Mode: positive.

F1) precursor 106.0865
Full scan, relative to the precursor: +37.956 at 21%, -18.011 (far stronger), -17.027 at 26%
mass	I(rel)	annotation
51.9002	8
58.0659	11	C3H8N+ loss of CH4O2
59.9636	11
61.9007	8
64.9279	11
64.9555	43
70.0659	50	C4H8N+ loss of 2 H2O
72.0792	10
78.8765	10
88.0763	100	C4H10NO+ loss of H2O
106.0867	83	C4H12NO2+ precursor
Best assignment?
[M+H]+ of C4H11NO2; best candidate, uncertain: Diethanolamine, OCCNCCO. This scan alone may not settle the call. Estimated probability 0.63. Retention 20.9 min. CE 35.
Chance of each structure for C4H11NO2 [M+H]+: Diethanolamine, OCCNCCO 63%; other 37%

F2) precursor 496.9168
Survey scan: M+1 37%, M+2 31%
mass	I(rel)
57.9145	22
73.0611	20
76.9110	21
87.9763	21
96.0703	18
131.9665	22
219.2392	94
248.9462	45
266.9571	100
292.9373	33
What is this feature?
Reads as inorganic or metal-containing ion. Estimated probability 0.65. Retention 21.2 min. CE 35.

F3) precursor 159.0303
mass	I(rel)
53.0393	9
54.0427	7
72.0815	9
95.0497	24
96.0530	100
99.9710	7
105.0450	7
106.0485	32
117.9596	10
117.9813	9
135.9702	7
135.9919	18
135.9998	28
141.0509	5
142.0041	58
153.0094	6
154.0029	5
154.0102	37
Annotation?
The ion is C6H8NO2S+. What was isolated is the M+1 isotope of that ion. The spectrum may be mixed. Retention 21.0 min. CE 35.

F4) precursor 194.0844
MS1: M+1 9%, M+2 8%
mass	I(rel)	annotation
58.0659	9	C3H8N+ loss of C4H8O3S
59.0498	3	C3H7O+ loss of C4H9NO2S
69.0553	2
71.0737	8
72.0240	2
72.0815	72	C4H10N+ loss of C3H6O3S
123.0112	22	C3H7O3S+ loss of C4H9N
135.0441	38
141.0215	4
147.0804	4
148.0450	2
149.0596	4
171.0615	4
185.9761	2
194.0846	100	C7H16NO3S+ precursor
What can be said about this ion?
Tentative composition C7H16NO3S+. Estimated probability 0.77. Retention 21.2 min. CE 35.

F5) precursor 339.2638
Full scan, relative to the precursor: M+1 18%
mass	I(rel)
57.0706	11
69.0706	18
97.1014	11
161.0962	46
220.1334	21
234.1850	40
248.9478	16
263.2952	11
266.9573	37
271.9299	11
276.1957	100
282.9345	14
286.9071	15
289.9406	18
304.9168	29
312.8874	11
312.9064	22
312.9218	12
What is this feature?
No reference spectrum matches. No confident formula. Small ions: 97.1014 C7H13+. Retention 21.1 min. CE 35.

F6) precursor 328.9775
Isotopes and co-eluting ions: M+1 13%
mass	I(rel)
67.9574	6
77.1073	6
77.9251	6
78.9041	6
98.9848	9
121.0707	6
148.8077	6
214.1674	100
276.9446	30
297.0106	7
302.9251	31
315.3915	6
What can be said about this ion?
Reads as inorganic or metal-containing ion. This scan alone may not settle the call. Estimated probability 0.78. Retention 21.1 min. CE 35.

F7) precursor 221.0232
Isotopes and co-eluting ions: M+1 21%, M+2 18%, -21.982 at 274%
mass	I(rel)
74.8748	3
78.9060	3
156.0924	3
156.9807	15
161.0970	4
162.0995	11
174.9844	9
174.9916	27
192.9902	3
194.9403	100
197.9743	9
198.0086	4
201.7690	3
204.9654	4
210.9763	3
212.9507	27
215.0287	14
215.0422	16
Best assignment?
Reads as inorganic or metal-containing ion. Estimated probability 0.80. Retention 21.1 min. CE 35.

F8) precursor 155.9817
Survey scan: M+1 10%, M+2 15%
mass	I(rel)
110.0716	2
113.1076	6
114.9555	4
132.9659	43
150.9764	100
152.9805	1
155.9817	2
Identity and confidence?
Reads as inorganic or metal-containing ion. Estimated probability 0.80. Retention 20.9 min. CE 35.

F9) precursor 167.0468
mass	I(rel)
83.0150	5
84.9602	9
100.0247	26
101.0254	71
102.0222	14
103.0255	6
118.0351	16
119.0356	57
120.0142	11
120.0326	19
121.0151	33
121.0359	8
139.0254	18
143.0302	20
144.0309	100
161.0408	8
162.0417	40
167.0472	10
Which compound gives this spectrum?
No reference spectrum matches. No confident formula. The spectrum may be mixed. Retention 21.1 min. CE 35.

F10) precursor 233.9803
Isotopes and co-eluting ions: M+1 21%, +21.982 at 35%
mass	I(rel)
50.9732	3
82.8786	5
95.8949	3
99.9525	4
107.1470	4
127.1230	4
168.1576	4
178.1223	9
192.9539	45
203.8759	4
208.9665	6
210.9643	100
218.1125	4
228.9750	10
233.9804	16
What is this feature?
Reads as inorganic or metal-containing ion. Estimated probability 0.80. Retention 21.0 min. CE 35.

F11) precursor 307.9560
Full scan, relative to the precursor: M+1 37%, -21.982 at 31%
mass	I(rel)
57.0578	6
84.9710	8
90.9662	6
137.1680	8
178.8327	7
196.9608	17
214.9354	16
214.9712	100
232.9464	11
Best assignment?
Reads as inorganic or metal-containing ion. Estimated probability 0.80. Retention 21.0 min. CE 35.

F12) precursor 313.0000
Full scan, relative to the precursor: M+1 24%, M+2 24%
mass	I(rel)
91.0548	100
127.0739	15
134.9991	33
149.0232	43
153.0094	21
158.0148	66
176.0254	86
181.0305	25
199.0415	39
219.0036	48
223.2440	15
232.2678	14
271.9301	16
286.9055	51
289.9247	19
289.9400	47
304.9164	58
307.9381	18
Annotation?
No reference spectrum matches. No confident formula. Small ions: 149.0232 C8H5O3+, 91.0548 C7H7+. Retention 20.8 min. CE 35.

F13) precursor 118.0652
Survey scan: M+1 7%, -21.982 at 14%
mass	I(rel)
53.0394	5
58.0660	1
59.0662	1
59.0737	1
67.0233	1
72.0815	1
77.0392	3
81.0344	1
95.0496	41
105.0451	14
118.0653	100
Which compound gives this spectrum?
Tentative composition C8H8N+. Retention 21.2 min. CE 35.

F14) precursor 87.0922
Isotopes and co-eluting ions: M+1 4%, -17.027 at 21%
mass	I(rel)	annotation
53.0393	2
58.0659	3
70.0658	100	C4H8N+ loss of NH3
87.0922	20	C4H11N2+ precursor
What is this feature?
Ion C4H11N2+, likely [M+H]+ of C4H10N2; structure open. Estimated probability 0.85. Retention 20.9 min. CE 35.
Chance of each structure for C4H10N2 [M+H]+: 2-methylprop-1-ene-1,1-diamine, CC(C)=C(N)N 11%; 1-imino-2-methylpropan-2-amine, CC(C)(N)C=N 4%; but-3-ene-1,1-diamine, C=CCC(N)N 4%; 2-(methylideneamino)propan-2-amine, C=NC(C)(C)N 4%; pyrrolidin-3-amine, NC1CCNC1 3%; other 74%

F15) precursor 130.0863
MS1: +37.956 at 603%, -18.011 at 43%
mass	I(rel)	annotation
56.0502	82	C3H6N+ loss of C3H6O2
74.0972	85	C4H12N+ loss of C2O2
112.0758	83	C6H10NO+ loss of H2O
130.0862	100	C6H12NO2+ precursor
Best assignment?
Ion C6H12NO2+, likely [M+H]+ of C6H11NO2; structure open. Estimated probability 0.78. Retention 21.2 min. CE 35.
Chance of each structure for C6H11NO2 [M+H]+: Nipecotic acid, O=C(O)C1CCCNC1 34%; Isonipecotic acid, O=C(O)C1CCNCC1 8%; other 58%

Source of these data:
Instrument: Q Exactive
Setting: Puget Sound seawater, 8 m depth, summer
Material: marine particulate matter on filter
Dose: 90 nM
Latitude and longitude as deposited: 48.15 N, 123.01 W
Time: 12 hours
Method: HILIC positive mode DDA
Treatment: 13C7,15N-labelled homarine
Title: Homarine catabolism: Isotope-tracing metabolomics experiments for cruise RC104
